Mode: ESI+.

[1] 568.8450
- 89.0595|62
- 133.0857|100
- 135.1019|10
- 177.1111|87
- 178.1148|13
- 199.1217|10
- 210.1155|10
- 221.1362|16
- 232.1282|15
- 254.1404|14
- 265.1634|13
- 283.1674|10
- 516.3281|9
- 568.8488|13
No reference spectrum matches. No formula scored well. Fragments with one fitting formula: 89.0595 C4H9O2+. Often a marker: 89.0595 (polyethylene glycol unit); isomers are possible. Observed at 214 s.

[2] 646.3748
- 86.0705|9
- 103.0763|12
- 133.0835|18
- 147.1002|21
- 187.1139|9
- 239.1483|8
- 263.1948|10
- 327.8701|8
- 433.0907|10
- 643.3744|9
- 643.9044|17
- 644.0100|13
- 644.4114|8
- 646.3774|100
Tentative composition C32H56NO12+. This spectrum alone may not be enough to confirm it. Observed at 273 s.

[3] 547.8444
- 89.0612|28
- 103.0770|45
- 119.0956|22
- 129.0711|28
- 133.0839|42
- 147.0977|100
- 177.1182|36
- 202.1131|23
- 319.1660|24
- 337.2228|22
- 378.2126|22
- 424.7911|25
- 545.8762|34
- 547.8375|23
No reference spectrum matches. No formula scored well. Fragments with one fitting formula: 103.0770 C5H11O2+, 89.0612 C4H9O2+. Often a marker: 89.0612 (polyethylene glycol unit); isomers are possible. Observed at 292 s.

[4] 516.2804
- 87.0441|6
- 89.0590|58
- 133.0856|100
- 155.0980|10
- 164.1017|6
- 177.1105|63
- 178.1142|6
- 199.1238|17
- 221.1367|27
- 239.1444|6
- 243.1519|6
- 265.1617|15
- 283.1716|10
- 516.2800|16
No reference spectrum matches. No formula scored well. Fragments with one fitting formula: 89.0590 C4H9O2+, 87.0441 C4H7O2+. Often a marker: 89.0590 (polyethylene glycol unit); isomers are possible. Observed at 208 s.

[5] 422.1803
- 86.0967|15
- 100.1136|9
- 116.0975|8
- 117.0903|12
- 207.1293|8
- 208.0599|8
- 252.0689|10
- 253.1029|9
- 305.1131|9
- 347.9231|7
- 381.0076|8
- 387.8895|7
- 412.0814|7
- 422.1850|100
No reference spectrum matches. No formula scored well. Fragments with one fitting formula: 100.1136 C6H14N+, 86.0967 C5H12N+. Often a marker: 86.0967 (leucine or isoleucine immonium); isomers are possible. Observed at 308 s.

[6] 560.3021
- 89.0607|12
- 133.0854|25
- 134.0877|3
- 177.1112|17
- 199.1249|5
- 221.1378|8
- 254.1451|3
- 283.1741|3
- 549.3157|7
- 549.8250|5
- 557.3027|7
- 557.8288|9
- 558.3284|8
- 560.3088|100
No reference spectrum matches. No formula scored well. Fragments with one fitting formula: 89.0607 C4H9O2+. Often a marker: 89.0607 (polyethylene glycol unit); isomers are possible. Observed at 212 s.

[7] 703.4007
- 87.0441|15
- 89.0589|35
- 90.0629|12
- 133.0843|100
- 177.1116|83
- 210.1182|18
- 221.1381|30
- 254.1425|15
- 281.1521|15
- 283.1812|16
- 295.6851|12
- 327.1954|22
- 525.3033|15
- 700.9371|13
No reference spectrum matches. No formula scored well. Fragments with one fitting formula: 89.0589 C4H9O2+, 87.0441 C4H7O2+. Often a marker: 89.0589 (polyethylene glycol unit); isomers are possible. Observed at 224 s.

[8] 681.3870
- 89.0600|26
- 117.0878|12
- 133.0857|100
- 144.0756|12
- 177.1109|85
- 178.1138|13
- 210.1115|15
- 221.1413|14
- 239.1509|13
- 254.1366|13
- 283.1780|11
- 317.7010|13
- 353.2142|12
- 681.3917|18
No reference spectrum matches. No formula scored well. Fragments with one fitting formula: 89.0600 C4H9O2+. Often a marker: 89.0600 (polyethylene glycol unit); isomers are possible. Observed at 223 s.

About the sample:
Species: Homo sapiens
Mass spectrometer: maXis
Preparation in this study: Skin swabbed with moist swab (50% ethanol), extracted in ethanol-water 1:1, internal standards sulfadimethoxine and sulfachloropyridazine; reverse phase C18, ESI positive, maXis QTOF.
Sample metadata: method: C18 reverse phase, ESI positive, maXis; material: facial skin swab; clinical group: healthy; extract: ethanol-water 1:1
Study: Shiseido skin samples
